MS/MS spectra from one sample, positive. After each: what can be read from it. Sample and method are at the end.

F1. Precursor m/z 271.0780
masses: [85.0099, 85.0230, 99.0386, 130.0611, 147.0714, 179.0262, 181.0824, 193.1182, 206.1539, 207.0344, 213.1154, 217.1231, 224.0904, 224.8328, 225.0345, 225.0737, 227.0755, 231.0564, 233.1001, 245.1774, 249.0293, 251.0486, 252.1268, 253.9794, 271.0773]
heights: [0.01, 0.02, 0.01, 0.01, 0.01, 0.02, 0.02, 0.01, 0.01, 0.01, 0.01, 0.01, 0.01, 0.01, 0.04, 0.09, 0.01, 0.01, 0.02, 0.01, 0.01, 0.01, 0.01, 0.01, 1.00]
ion: [null, null, null, null, null, null, "C8H14NaO3+ (loss of C2H2O4)", null, null, null, null, null, null, null, "C8H10NaO6+ (loss of C2H6O)", "C9H14NaO5+ (loss of CH2O2)", null, null, null, null, null, null, null, null, "C10H16NaO7+ precursor"]
Interpretation: Ion C10H16NaO7+, likely [M+Na]+ of C10H16O7; structure open. Class: Carboxylic acids and derivatives. This scan alone may not settle the call. Confidence 0.91. Retention time: 2.6 min.
Possible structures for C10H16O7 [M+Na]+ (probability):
- CCOC(=O)CC(O)(CC(=O)OCC)C(=O)O 0.36
- 5-ethoxy-3-ethoxycarbonyl-3-hydroxy-5-oxopentanoic acid, CCOC(=O)CC(O)(CC(=O)O)C(=O)OCC 0.16
- something else 0.48

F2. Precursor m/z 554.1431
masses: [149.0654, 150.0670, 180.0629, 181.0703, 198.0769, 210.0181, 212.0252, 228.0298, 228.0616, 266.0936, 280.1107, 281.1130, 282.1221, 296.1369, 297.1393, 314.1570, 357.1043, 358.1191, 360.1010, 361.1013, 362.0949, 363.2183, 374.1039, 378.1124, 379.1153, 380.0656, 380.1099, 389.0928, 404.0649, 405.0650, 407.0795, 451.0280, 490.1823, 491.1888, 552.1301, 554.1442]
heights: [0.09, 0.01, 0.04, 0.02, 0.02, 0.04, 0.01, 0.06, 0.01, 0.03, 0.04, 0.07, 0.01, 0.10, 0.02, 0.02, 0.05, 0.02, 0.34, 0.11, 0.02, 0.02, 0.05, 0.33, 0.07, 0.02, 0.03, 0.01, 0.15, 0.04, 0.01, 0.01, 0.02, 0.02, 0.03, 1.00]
ion: [null, null, null, "C6H13O6+", null, null, "C11H6N3S+", null, null, null, null, null, null, "C17H18N3O2+", null, null, null, null, null, null, null, null, null, null, null, null, null, null, null, null, "C19H19O8S+", "C19H15O11S+", "C23H28N3O9+ (loss of O2S)", null, null, "C23H28N3O11S+ precursor"]
Interpretation: Ion C23H28N3O11S+, likely [M+H]+ of C23H27N3O11S; structure open. Class: Benzimidazoles. Confidence 0.73. Retention time: 2.6 min.

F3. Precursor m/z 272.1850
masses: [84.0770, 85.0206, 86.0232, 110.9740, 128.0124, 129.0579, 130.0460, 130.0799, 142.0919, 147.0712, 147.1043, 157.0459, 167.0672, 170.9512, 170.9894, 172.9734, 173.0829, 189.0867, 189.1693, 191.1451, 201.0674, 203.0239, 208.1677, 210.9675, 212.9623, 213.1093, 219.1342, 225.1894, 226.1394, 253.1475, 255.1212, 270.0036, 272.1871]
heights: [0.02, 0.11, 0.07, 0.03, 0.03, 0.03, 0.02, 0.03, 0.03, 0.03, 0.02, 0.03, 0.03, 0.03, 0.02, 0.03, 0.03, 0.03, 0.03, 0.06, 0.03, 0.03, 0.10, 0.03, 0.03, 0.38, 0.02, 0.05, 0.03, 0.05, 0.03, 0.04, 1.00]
ion: [null, null, "C3H4NO2+", null, null, null, null, null, null, null, null, null, null, null, null, null, null, null, null, null, null, null, "C13H22NO+ (loss of CH2O2 + H2O)", null, null, "C11H17O4+ (loss of C3H9N)", null, null, null, null, null, null, "C14H26NO4+ precursor"]
Interpretation: Ion C14H26NO4+, likely [M+H]+ of C14H25NO4; structure open. Class: Fatty Acyls. This scan alone may not settle the call. Confidence 0.83. Retention time: 2.7 min.

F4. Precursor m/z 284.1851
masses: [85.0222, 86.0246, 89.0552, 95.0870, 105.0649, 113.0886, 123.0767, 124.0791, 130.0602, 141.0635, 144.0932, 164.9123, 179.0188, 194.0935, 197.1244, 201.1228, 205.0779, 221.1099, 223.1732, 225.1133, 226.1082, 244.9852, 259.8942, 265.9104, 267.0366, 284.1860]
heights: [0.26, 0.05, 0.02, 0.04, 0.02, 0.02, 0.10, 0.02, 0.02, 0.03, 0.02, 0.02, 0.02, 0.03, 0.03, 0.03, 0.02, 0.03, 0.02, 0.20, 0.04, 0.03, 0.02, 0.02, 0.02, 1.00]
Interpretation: Tentative composition C15H26NO4+. This scan alone may not settle the call. Retention time: 2.7 min.

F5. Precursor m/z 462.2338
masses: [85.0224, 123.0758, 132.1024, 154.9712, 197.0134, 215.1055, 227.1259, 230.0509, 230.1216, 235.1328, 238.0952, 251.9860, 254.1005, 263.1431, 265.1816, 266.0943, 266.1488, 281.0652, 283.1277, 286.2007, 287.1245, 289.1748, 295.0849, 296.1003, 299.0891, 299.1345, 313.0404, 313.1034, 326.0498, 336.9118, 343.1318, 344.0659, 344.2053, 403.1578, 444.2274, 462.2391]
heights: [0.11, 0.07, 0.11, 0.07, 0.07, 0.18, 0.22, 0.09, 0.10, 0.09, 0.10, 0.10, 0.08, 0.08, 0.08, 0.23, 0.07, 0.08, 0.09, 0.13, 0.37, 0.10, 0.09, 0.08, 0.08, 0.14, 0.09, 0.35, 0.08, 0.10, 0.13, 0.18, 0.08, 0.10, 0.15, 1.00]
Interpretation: Neutral losses: C3H9N to 403.1578, C6H8O6 to 286.2007. No confident formula. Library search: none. Retention time: 2.7 min.

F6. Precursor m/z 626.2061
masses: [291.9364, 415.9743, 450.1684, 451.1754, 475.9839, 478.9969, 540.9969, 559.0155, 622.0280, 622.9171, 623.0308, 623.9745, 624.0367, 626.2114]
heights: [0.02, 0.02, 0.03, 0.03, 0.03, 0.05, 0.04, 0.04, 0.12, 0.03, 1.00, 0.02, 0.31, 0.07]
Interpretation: Ion formula C28H36NO15+; adduct and structure open. This scan alone may not settle the call. Some main peaks are unassigned, so the spectrum may be mixed. Retention time: 2.7 min.

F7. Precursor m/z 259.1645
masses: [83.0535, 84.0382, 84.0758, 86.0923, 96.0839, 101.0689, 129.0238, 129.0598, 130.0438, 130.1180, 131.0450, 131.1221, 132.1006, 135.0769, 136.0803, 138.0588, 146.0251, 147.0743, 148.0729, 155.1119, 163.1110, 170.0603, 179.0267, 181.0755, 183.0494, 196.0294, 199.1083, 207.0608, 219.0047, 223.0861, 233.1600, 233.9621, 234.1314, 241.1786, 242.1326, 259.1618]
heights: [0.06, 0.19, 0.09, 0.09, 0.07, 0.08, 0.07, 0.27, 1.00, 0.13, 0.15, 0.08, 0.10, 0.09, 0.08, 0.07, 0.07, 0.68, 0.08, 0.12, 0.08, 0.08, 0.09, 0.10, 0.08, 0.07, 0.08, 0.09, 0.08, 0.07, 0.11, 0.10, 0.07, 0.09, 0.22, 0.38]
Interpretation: Tentative composition C12H23N2O4+. This scan alone may not settle the call. Some main peaks are unassigned, so the spectrum may be mixed. Retention time: 2.7 min.

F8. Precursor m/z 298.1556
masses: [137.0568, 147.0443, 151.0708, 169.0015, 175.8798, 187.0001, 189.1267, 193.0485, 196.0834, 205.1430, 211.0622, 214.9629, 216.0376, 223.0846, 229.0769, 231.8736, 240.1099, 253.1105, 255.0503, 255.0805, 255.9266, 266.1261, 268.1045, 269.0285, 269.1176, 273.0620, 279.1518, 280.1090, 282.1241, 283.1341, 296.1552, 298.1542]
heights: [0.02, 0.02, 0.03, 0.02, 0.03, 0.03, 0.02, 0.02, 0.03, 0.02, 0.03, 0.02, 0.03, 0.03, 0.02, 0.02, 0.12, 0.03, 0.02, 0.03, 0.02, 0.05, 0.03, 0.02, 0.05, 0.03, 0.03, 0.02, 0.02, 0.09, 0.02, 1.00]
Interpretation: Tentative composition C17H20N3O2+. Retention time: 2.7 min.

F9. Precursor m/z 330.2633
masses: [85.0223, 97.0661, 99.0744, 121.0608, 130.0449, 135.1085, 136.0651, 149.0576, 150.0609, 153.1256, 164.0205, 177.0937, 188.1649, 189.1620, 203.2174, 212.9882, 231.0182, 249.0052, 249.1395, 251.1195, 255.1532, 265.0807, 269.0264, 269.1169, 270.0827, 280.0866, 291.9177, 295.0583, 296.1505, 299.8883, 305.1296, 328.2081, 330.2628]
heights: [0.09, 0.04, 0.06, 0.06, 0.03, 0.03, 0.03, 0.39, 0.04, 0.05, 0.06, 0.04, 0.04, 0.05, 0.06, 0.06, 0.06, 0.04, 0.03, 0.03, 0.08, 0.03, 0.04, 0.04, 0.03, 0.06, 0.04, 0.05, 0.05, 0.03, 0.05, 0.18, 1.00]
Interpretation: Tentative composition C18H36NO4+. Retention time: 2.7 min.

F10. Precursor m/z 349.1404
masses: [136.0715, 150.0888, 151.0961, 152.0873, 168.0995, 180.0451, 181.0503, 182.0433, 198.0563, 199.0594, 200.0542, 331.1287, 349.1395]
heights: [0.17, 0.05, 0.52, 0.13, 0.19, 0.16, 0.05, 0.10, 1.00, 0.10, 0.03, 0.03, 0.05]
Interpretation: Tentative composition C20H22NaO4+. This ion alone may not settle the call. Some main peaks are unassigned, so the spectrum may be mixed. Retention time: 2.7 min.

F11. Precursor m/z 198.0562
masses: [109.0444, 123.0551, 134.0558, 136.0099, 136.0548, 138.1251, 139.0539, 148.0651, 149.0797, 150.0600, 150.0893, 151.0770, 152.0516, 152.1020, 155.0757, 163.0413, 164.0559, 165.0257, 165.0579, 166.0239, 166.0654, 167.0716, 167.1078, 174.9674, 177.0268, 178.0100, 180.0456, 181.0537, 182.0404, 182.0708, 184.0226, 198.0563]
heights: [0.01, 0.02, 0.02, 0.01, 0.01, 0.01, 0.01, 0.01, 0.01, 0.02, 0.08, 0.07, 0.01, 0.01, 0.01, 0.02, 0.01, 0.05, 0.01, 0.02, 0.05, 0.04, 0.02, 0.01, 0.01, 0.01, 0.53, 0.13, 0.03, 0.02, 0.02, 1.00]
ion: [null, null, null, null, null, null, null, null, null, null, "C9H12NO+ (loss of OS)", null, null, null, null, null, null, null, null, null, null, null, null, null, null, null, "C9H10NOS+ (loss of H2O)", null, null, null, null, "C9H12NO2S+ precursor"]
Interpretation: Tentative composition C9H12NO2S+. Confidence 0.50. Retention time: 2.7 min.

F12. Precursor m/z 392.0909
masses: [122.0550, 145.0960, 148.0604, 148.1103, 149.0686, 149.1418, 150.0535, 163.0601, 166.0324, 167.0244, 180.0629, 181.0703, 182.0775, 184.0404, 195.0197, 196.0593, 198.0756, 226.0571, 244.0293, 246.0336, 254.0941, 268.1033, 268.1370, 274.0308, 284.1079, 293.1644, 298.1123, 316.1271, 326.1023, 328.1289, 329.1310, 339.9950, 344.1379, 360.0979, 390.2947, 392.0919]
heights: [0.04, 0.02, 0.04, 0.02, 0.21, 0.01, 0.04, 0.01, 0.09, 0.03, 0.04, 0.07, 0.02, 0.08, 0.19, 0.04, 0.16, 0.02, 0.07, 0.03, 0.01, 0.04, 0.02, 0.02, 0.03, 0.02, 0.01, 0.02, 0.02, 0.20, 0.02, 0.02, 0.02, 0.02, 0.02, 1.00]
ion: [null, null, "C5H10NO4+", "C10H14N+", "C8H9N2O+", null, "C8H8NO2+", "C6H11O5+", null, null, "C9H10NO3+", null, null, null, null, "C9H10NO4+", "C9H12NO4+", null, null, null, null, null, null, "C13H8NO6+", null, null, null, "C16H18N3O4+ (loss of CO2S)", null, "C17H18N3O4+ (loss of O2S)", null, null, null, null, null, "C17H18N3O6S+ precursor"]
Interpretation: Ion C17H18N3O6S+, likely [M+H]+ of C17H17N3O6S; structure open. Class: Benzimidazoles. Confidence 0.88. Retention time: 2.7 min.
Possible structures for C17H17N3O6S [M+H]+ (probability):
- COc1ccc2nc(S(=O)(=O)Cc3ncc(C(=O)O)c(OC)c3C)[nH]c2c1 (in silico) 0.17
- something else 0.83

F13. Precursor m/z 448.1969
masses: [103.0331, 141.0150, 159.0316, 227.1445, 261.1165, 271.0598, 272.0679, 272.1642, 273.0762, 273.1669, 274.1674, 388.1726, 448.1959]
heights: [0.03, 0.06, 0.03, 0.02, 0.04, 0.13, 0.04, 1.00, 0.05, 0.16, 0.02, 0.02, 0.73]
ion: [null, null, null, null, null, "C15H11O5+", null, "C17H22NO2+", "C15H13O5+", null, null, null, "C23H30NO8+ precursor"]
Interpretation: Ion C23H30NO8+, likely [M+H]+ of C23H29NO8; structure open. Confidence 0.80. Retention time: 2.8 min.

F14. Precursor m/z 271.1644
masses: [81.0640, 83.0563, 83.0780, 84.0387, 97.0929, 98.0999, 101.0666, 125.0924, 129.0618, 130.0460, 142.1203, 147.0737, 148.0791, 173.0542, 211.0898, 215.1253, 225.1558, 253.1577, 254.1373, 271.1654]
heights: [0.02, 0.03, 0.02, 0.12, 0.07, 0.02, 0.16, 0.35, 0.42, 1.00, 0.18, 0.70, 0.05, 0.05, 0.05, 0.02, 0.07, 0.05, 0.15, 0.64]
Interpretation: Tentative composition C13H23N2O4+. This scan alone may not settle the call. Some main peaks are unassigned, so the spectrum may be mixed. Retention time: 2.8 min.

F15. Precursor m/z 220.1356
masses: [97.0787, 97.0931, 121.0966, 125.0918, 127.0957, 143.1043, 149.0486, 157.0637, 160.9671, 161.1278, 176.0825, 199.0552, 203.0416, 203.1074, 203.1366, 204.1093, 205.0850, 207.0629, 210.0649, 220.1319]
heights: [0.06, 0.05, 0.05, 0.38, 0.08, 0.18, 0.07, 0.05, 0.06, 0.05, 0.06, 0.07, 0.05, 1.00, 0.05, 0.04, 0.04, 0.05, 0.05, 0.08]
ion: [null, null, null, null, null, null, null, null, null, null, null, null, null, "C10H19O2S+ (loss of NH3)", null, null, null, null, null, null]
Interpretation: Tentative composition C10H22NO2S+. This ion alone may not settle the call. Confidence 0.59. Retention time: 2.8 min.

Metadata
Organism: Homo sapiens
Instrument: maXis
Material: urine
Clinical group: healthy
Title: DrugMetabolism
